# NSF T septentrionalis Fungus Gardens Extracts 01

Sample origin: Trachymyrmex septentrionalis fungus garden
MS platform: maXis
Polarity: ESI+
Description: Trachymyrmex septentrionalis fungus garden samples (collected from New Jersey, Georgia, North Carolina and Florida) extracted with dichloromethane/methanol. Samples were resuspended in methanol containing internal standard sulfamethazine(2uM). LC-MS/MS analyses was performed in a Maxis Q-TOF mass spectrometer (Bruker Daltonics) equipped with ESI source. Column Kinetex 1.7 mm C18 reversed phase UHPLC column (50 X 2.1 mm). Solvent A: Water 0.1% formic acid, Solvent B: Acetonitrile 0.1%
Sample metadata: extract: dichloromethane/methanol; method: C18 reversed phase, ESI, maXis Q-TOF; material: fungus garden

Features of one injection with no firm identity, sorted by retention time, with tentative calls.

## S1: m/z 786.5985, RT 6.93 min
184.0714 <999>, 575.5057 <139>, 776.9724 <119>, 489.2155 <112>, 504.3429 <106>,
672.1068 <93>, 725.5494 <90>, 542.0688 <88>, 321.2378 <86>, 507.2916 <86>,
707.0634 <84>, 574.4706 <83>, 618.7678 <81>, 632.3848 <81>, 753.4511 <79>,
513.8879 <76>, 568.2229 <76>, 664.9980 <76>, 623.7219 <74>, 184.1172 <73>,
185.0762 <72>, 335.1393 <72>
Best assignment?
Best ion formula, uncertain: C44H85NO8P+.

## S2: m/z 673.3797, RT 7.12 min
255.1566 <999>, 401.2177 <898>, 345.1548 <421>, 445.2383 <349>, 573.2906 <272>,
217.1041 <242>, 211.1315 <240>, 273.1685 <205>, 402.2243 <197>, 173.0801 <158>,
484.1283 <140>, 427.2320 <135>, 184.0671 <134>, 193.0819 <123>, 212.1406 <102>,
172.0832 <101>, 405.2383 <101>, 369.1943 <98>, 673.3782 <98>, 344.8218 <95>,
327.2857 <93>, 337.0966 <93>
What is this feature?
Best ion formula, uncertain: C34H57O13+. This ion alone may not settle the call.

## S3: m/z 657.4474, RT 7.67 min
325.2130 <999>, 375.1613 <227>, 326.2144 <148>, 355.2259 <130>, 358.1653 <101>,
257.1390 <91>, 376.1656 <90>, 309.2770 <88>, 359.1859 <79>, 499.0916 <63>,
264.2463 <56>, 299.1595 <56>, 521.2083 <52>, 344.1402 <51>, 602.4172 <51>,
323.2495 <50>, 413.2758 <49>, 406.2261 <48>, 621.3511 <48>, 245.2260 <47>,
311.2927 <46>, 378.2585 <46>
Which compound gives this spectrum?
Best ion formula, uncertain: C38H61N2O7+. Estimated probability 0.55.
Peaks: 245.2260 C18H29+; 257.1390 C13H21O5+; 299.1595 C14H23N2O5+; 311.2927 C20H39O2+; 325.2130 C17H29N2O4+; 355.2259 C23H31O3+; 358.1653 C20H24NO5+; 359.1859 C21H27O5+

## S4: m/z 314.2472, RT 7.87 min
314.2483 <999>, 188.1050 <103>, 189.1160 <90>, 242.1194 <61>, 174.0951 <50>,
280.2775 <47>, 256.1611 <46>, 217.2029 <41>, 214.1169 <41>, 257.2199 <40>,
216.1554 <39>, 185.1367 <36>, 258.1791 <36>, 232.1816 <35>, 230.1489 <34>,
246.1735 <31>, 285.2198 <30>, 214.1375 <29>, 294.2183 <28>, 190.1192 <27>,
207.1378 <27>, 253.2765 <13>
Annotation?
Best ion formula, uncertain: C21H32NO+. This ion alone may not settle the call.

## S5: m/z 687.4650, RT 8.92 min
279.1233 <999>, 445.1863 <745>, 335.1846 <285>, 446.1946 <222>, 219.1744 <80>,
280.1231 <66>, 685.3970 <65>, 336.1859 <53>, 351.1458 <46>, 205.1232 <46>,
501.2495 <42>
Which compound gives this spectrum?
Best ion formula, uncertain: C40H64NO8+. What was isolated is the M+1 isotope of that ion. Estimated probability 0.67.

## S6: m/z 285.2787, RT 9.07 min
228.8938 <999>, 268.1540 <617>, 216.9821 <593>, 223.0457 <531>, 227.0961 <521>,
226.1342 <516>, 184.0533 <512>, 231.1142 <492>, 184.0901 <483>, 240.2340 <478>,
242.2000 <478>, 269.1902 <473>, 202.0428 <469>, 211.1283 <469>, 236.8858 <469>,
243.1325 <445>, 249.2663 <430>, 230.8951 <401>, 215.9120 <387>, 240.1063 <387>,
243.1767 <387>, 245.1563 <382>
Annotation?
Best ion formula, uncertain: C18H37O2+. Some main peaks are unassigned, so the spectrum may be mixed.

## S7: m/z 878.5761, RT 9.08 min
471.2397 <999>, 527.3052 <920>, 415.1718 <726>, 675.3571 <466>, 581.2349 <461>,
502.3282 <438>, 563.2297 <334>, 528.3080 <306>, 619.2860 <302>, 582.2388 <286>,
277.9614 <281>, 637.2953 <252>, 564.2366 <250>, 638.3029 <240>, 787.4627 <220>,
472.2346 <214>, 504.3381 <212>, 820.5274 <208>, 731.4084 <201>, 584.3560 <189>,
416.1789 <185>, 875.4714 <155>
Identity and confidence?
Best ion formula, uncertain: C45H85NO13P+. This ion alone may not settle the call.

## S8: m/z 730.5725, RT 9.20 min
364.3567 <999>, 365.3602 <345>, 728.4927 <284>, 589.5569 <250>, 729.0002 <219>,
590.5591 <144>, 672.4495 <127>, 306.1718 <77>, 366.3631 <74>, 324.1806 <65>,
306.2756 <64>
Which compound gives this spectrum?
Tentatively the lipid PE O-36:2 (C41H80NO7P, [M+H]+). Estimated probability 0.57.
Peaks: 364.3567 C24H46NO+; 589.5569 C39H73O3+

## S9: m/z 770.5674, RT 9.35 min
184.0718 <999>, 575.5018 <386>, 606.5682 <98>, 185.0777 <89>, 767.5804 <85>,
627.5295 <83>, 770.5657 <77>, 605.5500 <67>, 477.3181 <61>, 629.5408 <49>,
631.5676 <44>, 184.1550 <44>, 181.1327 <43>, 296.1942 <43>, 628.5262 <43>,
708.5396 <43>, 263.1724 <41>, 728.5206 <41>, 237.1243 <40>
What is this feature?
Best ion formula, uncertain: C43H81NO8P+.

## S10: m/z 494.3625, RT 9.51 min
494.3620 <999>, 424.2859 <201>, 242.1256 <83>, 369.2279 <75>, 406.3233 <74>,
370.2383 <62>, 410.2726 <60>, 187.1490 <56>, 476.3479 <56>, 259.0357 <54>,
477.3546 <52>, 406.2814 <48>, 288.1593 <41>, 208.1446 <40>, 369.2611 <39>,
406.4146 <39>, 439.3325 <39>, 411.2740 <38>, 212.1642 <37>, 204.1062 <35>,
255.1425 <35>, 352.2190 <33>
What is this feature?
Best ion formula, uncertain: C32H48NO3+.

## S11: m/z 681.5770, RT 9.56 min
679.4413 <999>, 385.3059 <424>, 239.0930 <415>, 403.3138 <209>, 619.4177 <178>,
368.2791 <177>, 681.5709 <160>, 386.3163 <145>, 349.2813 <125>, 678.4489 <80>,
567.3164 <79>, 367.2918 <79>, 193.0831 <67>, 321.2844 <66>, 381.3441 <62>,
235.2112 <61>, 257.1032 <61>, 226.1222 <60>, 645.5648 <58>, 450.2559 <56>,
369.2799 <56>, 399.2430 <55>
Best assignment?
Best ion formula, uncertain: C40H77N2O6+. A better scan would help confirm this.

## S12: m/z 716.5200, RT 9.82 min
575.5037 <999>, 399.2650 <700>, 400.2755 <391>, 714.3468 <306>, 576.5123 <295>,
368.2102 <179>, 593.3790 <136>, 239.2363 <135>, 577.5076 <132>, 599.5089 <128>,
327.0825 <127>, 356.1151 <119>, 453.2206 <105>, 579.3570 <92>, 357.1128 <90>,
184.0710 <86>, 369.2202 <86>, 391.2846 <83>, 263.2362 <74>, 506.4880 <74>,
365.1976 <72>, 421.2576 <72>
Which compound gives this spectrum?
Best ion formula, uncertain: C39H75NO8P+. Class: Glycerophospholipids. Estimated probability 0.85.
Peaks: 239.2363 C16H31O+; 263.2362 C18H31O+; 368.2102 C20H33O4P+•; 391.2846 C24H39O4+; 399.2650 C22H40O4P+; 575.5037 C37H67O4+; 576.5123 C33H71NO4P+

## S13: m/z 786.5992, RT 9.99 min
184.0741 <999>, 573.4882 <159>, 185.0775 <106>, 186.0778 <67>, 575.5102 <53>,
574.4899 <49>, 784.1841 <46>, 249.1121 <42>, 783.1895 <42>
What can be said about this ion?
Composition C44H85NO8P+; not identified further. Class: Glycerophospholipids. A better scan would help confirm this. Estimated probability 0.98.
Peaks: 184.0741 C5H15NO4P+; 249.1121 C14H17O4+; 573.4882 C37H65O4+

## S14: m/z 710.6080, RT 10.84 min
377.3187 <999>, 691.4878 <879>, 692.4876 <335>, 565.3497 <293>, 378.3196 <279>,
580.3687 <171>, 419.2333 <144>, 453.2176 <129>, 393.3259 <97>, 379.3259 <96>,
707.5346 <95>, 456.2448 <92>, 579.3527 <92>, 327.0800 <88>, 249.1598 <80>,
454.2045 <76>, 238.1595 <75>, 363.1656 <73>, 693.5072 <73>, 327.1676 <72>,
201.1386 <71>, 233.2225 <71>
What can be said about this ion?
Best ion formula, uncertain: C46H80NO4+. Some main peaks are unassigned, so the spectrum may be mixed.

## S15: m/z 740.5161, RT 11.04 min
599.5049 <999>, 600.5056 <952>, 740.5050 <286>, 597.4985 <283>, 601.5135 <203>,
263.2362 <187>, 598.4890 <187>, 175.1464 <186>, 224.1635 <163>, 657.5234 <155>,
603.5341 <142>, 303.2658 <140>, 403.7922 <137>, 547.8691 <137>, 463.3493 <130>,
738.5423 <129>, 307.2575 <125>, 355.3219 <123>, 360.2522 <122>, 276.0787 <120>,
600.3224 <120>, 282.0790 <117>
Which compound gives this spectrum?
Best ion formula, uncertain: C39H76NNaO8P+. This ion alone may not settle the call. Estimated probability 0.51.
Peaks: 224.1635 C13H22NO2+; 263.2362 C18H31O+; 303.2658 C19H36NaO+; 355.3219 C22H43O3+; 600.5056 C33H72NNaO4P+; 601.5135 C37H70NaO4+; 657.5234 C38H74O6P+ (CH2NNaO2 lost)

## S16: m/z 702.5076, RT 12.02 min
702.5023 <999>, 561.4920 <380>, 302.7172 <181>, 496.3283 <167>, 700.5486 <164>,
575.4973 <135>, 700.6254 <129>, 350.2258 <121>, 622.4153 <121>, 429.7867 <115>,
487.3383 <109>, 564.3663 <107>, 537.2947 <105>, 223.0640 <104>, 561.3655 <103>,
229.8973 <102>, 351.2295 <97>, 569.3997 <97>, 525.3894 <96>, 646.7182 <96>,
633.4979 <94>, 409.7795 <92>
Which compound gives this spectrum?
Best ion formula, uncertain: C38H73NO8P+.

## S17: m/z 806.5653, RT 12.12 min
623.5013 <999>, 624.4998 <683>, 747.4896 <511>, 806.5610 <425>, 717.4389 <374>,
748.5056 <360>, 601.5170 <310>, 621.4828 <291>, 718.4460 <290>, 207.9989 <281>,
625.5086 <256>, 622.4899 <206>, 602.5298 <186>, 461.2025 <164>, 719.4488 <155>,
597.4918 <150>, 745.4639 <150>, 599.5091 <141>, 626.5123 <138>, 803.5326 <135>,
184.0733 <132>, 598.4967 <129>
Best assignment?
Best ion formula, uncertain: C44H82NNaO8P+. Estimated probability 0.57.
Peaks: 207.9989 C3H8NNaO6P+; 602.5298 C42H68NO+; 622.4899 C35H70NNaO4P+; 747.4896 C41H73NaO8P+ (C3H9N lost); 806.5610 precursor
